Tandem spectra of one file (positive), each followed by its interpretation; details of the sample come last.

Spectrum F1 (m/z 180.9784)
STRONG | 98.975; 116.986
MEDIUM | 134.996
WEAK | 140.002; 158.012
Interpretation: Reads as inorganic or metal-containing ion. Eluted at 898 s.

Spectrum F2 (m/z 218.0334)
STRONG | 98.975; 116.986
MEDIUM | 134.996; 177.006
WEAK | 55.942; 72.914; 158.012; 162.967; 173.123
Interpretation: Reads as inorganic or metal-containing ion. Eluted at 944 s.

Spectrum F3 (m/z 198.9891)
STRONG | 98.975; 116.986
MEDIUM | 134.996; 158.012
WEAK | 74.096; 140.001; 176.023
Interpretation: Reads as calcium adduct ion (CaC4H8O5Na+). Eluted at 911 s.

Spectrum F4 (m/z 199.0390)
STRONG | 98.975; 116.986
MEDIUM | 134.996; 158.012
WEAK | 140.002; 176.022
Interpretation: Reads as inorganic or metal-containing ion. Eluted at 933 s.

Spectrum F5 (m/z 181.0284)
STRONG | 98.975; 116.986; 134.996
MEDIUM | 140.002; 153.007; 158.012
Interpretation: Reads as inorganic or metal-containing ion. Eluted at 894 s.

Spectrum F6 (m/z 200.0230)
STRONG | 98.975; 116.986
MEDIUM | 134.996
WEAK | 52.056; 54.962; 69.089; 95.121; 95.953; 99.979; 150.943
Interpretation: Reads as inorganic or metal-containing ion. Eluted at 936 s.

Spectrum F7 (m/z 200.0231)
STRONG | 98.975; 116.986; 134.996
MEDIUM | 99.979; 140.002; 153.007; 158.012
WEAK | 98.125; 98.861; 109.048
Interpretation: Reads as inorganic or metal-containing ion. Eluted at 913 s.

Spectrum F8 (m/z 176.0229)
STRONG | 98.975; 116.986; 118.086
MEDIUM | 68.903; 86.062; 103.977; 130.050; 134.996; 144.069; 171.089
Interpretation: No annotation. Eluted at 942 s.

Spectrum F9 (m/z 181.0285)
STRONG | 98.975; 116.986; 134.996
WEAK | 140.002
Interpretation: Reads as inorganic or metal-containing ion. Eluted at 959 s.

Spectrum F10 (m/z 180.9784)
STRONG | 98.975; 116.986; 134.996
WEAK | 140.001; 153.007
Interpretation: Reads as inorganic or metal-containing ion. Eluted at 929 s.

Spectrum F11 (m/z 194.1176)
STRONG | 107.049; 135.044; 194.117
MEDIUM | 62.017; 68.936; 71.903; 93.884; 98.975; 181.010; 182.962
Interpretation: Ion formula C11H16NO2+; adduct and structure open. This scan alone may not settle the call. Eluted at 910 s.
Peak assignments: 107.049 C7H7O+ loss of C4H9NO; 135.044 C8H7O2+ loss of C3H9N; 194.117 C11H16NO2+ precursor

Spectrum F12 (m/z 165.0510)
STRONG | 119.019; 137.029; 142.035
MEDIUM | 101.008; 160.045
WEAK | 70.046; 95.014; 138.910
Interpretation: Reads as magnesium adduct ion (MgC6H9N2O2+). Eluted at 950 s.

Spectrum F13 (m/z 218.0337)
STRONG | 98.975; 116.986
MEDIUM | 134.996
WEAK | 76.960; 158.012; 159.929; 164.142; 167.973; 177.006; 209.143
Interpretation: Reads as inorganic or metal-containing ion. Eluted at 923 s.

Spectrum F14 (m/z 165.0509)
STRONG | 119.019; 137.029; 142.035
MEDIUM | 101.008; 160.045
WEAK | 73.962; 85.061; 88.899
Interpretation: Reads as magnesium adduct ion (MgC6H9N2O2+). Eluted at 929 s.

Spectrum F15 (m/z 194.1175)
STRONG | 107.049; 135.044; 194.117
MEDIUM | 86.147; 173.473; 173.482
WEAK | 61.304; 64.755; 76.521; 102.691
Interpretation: Ion formula C11H16NO2+; adduct and structure open. Eluted at 957 s.
Peak assignments: 107.049 C7H7O+ loss of C4H9NO; 135.044 C8H7O2+ loss of C3H9N; 194.117 C11H16NO2+ precursor

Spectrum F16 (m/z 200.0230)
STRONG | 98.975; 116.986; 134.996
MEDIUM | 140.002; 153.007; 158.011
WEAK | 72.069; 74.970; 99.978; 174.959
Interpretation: Reads as inorganic or metal-containing ion. Eluted at 957 s.

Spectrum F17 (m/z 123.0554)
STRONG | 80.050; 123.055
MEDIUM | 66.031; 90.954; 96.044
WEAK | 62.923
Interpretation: [M+H]+ of C6H6N2O; a weak lead is Isonicotinamide, NC(=O)c1ccncc1 or something close to it. Eluted at 915 s.
Peak assignments: 80.050 C5H6N+ loss of HNCO; 96.044 C5H6NO+ loss of HCN; 123.055 C6H7N2O+ precursor
Structure candidates for C6H6N2O [M+H]+, most likely first: Nicotinamide, NC(=O)c1cccnc1, p=0.30; Isonicotinamide, NC(=O)c1ccncc1, p=0.30; none of these, p=0.40

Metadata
Acquired on: Thermo Fusion
Method: positive ion mode
Material: metabolite standards
Run type: standard
Title: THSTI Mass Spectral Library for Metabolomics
Keywords: metabolomics, standards
